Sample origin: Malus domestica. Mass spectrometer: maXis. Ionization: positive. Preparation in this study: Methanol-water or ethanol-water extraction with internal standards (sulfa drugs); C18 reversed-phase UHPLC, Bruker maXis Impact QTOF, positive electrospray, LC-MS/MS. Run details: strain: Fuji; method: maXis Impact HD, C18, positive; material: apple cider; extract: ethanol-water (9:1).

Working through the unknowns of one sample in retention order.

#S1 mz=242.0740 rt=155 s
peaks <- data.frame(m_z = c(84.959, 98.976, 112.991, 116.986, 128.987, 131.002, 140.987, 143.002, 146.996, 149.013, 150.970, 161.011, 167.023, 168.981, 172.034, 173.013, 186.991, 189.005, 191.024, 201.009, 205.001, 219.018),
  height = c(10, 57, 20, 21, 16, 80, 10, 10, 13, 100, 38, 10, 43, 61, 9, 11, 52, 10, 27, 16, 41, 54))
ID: Probably not a sample metabolite as such: calcium adduct ion, CaC6H20NO4S+. Confidence 0.53.

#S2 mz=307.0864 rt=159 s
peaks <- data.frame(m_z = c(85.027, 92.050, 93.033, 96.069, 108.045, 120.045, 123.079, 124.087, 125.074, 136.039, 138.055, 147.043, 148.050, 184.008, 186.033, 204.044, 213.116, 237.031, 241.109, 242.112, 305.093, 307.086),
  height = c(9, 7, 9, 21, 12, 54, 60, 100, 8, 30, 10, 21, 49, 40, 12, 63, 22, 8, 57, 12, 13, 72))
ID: Likely Cc1cc(C)nc(NS(=O)(=O)c2ccc(NC=O)cc2)n1 (C13H14N4O3S, [M+H]+). Likely class: Benzene and substituted derivatives. Confidence 0.71.
Assigned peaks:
- 92.050 C6H6N+
- 108.045 C6H6NO+
- 120.045 C7H6NO+ (*c1ccc(NC=O)cc1)
- 123.079 C6H9N3+•
- 124.087 C6H10N3+ (*Nc1nc(C)cc(C)n1)
- 136.039 C5H4N4O+•
- 138.055 C7H8NO2+
- 147.043 C7H5N3O+•
- 148.050 C7H6N3O+
- 186.033 C6H8N3O2S+ (*S(=O)(=O)Nc1nc(C)cc(C)n1)
- 204.044 C6H10N3O3S+
- 241.109 C13H13N4O+ loss of H2O2S
- 307.086 C13H15N4O3S+ (precursor)
Chance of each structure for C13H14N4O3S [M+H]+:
- Cc1cc(C)nc(NS(=O)(=O)c2ccc(NC=O)cc2)n1 0.71
- other 0.29

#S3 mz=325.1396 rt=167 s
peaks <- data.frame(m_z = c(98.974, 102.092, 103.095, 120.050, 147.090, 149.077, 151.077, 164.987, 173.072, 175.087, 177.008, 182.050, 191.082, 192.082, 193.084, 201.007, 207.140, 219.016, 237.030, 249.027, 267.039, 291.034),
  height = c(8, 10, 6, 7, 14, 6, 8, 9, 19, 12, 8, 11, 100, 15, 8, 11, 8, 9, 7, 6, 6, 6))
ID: Tentatively Quinoxalinedione + 2Methyl +, Cc1cc2[nH]c(=O)c(=O)n(CC(O)C(O)C(O)CO)c2cc1C (C15H20N2O6, [M+H]+). A better scan would help confirm this. Confidence 0.68.
Assigned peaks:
- 102.092 C5H12NO+
- 173.072 C10H9N2O+
- 175.087 C10H11N2O+
- 191.082 C10H11N2O2+
- 192.082 C14H10N+
Chance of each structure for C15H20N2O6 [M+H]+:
- Quinoxalinedione + 2Methyl +, Cc1cc2[nH]c(=O)c(=O)n(CC(O)C(O)C(O)CO)c2cc1C 0.68
- Cc1cc2[nH]c(=O)c(=O)[nH]c2c(CC(O)C(O)C(O)CO)c1C 0.04
- other 0.28

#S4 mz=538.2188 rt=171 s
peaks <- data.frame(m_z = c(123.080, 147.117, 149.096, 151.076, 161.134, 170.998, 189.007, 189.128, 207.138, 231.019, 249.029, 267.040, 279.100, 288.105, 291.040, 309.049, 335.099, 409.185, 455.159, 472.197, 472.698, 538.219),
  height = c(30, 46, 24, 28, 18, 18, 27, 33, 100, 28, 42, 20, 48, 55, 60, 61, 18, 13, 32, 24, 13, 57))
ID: Low-mass fragments fit 151.076 C9H11O2+, 147.117 C11H15+. No formula scored well. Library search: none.

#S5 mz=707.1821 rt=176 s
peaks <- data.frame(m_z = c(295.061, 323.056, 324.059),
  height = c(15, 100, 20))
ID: Tentative composition C32H35O18+. Confidence 0.80.
Assigned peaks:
- 295.061 C17H11O5+
- 323.056 C18H11O6+

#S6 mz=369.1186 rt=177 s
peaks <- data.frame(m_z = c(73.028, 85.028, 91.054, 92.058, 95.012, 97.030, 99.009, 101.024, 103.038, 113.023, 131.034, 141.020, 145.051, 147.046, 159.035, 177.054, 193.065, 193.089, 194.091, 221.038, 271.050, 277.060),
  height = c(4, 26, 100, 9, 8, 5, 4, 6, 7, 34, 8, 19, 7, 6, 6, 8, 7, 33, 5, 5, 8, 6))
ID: The ion is C17H21O9+. Likely class: Organooxygen compounds. A better scan would help confirm this. Confidence 0.94.
Assigned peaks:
- 73.028 C3H5O2+
- 85.028 C4H5O2+
- 91.054 C7H7+
- 95.012 C5H3O2+
- 101.024 C4H5O3+
- 103.038 C4H7O3+
- 113.023 C5H5O3+
- 131.034 C5H7O4+
- 177.054 C10H9O3+
- 193.065 C14H9O+

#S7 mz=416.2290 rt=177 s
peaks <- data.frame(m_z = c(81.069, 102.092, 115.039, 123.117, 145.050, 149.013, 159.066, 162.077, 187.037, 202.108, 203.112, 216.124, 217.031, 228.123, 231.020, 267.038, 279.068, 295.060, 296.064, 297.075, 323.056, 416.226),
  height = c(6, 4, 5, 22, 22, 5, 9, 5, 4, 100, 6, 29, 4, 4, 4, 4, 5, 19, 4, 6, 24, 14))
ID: Ion C20H34NO8+, likely [M+H]+ of C20H33NO8; structure open. Confidence 0.89.
Assigned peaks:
- 81.069 C6H9+
- 102.092 C5H12NO+
- 115.039 C5H7O3+
- 123.117 C9H15+
- 145.050 C6H9O4+
- 159.066 C7H11O4+
- 202.108 C9H16NO4+
- 216.124 C10H18NO4+
- 416.226 C20H34NO8+ (precursor)
Chance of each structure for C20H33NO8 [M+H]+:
- COC(=O)CCC(=O)OC1CC(C)(C)N(CCOC(=O)CCC(=O)O)C(C)(C)C1 (in silico) 0.21
- other 0.79

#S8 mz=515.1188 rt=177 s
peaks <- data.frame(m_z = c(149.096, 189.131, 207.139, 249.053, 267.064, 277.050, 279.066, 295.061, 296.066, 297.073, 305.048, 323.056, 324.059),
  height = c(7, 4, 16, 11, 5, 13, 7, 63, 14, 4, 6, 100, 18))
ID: Ion C25H23O12+, likely [M+H]+ of C25H22O12; structure open. Confidence 0.80.
Assigned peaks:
- 149.096 C10H13O+
- 277.050 C17H9O4+
- 279.066 C17H11O4+
- 295.061 C17H11O5+
- 323.056 C18H11O6+

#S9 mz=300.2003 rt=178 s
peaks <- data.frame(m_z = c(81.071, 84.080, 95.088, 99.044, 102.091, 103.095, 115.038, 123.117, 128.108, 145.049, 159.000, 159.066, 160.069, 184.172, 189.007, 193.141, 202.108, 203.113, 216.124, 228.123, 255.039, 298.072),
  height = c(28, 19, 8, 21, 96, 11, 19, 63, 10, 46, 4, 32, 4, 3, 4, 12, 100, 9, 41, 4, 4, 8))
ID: Probably not a sample metabolite as such: magnesium adduct ion, MgC12H31NO4Na+. Confidence 0.56.

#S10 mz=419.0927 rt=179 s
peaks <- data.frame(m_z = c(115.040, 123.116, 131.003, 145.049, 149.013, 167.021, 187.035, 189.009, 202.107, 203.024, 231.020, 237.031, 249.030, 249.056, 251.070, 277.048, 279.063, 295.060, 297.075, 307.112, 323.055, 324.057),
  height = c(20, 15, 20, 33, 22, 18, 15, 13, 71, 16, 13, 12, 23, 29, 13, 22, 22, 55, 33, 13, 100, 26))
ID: Likely metal adduct ion. Confidence 0.65.

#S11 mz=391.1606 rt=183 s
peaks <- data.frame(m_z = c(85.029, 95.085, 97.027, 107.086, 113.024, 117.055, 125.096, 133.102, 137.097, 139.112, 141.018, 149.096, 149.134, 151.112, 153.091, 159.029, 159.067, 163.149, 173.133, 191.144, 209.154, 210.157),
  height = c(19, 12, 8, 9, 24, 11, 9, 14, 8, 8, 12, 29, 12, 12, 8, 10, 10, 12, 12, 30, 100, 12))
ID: Low-mass fragments fit 173.133 C13H17+, 159.067 C8H7N4+, 159.029 C6H7O5+, 151.112 C10H15O+, 149.096 C10H13O+, 139.112 C9H15O+, 133.102 C10H13+, 117.055 C5H9O3+, 113.024 C5H5O3+, 107.086 C8H11+, 95.085 C7H11+, 85.029 C4H5O2+. No formula scored well. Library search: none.

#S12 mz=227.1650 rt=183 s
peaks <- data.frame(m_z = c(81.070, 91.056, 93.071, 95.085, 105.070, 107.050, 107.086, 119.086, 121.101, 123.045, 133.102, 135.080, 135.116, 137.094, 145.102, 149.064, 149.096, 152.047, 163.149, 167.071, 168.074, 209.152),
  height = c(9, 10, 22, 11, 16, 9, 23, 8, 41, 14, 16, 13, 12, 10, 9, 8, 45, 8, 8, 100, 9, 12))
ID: The ion is C13H23O3+. May be an in-source fragment. Confidence 1.00.
Assigned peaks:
- 81.070 C6H9+
- 93.071 C7H9+
- 95.085 C7H11+
- 105.070 C8H9+
- 107.050 C7H7O+
- 107.086 C8H11+
- 119.086 C9H11+
- 121.101 C9H13+
- 123.045 C7H7O2+
- 133.102 C10H13+ loss of C3H10O3
- 145.102 C11H13+ loss of C2H10O3
- 149.096 C10H13O+ loss of C3H10O2
- 163.149 C12H19+ loss of CH2O2 + H2O

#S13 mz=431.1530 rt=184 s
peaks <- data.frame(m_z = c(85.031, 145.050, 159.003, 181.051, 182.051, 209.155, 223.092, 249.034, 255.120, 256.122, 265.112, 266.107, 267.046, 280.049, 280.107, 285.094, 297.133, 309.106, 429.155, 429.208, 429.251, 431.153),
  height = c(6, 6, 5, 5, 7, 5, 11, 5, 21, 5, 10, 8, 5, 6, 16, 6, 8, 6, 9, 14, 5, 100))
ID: Neutral losses: C6H10O4 to 285.094, C6H8O6 to 255.120. Low-mass fragments fit 145.050 C6H9O4+. No formula scored well. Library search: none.

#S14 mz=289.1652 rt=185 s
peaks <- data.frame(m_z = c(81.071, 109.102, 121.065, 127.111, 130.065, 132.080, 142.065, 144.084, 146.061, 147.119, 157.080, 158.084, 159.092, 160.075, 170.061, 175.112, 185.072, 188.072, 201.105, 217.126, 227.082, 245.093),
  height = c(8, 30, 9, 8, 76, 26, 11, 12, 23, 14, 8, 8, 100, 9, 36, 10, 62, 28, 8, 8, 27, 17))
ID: Neutral losses: C6H12O6 to 109.102. Low-mass fragments fit 159.092 C10H11N2+, 142.065 C10H8N+, 130.065 C9H8N+. Often a marker: 159.092 (tryptophan immonium), 130.065 (indole methylene); isomers are possible. No formula scored well. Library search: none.

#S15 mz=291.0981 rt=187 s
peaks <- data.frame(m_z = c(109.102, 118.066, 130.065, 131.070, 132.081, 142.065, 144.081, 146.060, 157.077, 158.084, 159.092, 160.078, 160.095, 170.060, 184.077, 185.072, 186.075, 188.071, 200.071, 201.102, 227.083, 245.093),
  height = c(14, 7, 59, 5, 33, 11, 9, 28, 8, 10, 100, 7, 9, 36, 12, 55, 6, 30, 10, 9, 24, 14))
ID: Tentatively Malonyltryptophan, O=C(O)CC(=O)NC(Cc1c[nH]c2ccccc12)C(=O)O (C14H14N2O5, [M+H]+). Likely class: Carboxylic acids and derivatives. Confidence 0.67.
Assigned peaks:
- 118.066 C8H8N+
- 130.065 C9H8N+
- 132.081 C9H10N+
- 142.065 C10H8N+
- 144.081 C10H10N+
- 146.060 C9H8NO+
- 157.077 C10H9N2+
- 159.092 C10H11N2+
- 170.060 C11H8NO+
- 184.077 C12H10NO+
- 185.072 C11H9N2O+
- 188.071 C11H10NO2+
- 200.071 C12H10NO2+ loss of C2H5NO3
- 201.102 C12H13N2O+ loss of C2H2O4
- 227.083 C13H11N2O2+ loss of CH2O2 + H2O
- 245.093 C13H13N2O3+ loss of CH2O2
Chance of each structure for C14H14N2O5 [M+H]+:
- Malonyltryptophan, O=C(O)CC(=O)NC(Cc1c[nH]c2ccccc12)C(=O)O 0.67
- other 0.33
